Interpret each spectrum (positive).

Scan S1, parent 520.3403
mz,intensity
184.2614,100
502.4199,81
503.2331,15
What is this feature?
Tentative composition C26H51NO7P+. Some main peaks are unassigned, so the spectrum may be mixed. Eluted at 395 s.

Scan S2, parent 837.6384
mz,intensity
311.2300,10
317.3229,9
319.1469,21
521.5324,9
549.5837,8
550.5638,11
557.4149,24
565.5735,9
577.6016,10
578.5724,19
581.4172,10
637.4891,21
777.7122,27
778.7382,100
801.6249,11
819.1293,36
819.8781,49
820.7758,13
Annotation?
Tentative composition C51H90KO6+. This ion alone may not settle the call. Eluted at 1574 s.

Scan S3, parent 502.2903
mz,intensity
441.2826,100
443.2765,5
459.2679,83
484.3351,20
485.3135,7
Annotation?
Tentative composition C23H46NNaO7P+. This ion alone may not settle the call. Eluted at 483 s.

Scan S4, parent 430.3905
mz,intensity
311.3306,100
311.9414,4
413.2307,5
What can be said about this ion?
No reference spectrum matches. Ranked ion formulas (unconfirmed): C25H52NO4+ (51% of fragment height). Eluted at 648 s.

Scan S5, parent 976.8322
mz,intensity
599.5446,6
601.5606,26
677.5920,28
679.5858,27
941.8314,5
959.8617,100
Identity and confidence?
Tentative composition C63H110NO6+. Some main peaks are unassigned, so the spectrum may be mixed. Eluted at 1656 s.

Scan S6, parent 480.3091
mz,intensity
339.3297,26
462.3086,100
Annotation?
Tentative composition C23H47NO7P+. A better scan would help confirm this. Some main peaks are unassigned, so the spectrum may be mixed. Eluted at 487 s.

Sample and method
Sample origin: Homo sapiens
Mass spectrometer: LTQ Velos ETD
Method: LC-MS/MS lipidomics, positive mode
Material: blood plasma
Data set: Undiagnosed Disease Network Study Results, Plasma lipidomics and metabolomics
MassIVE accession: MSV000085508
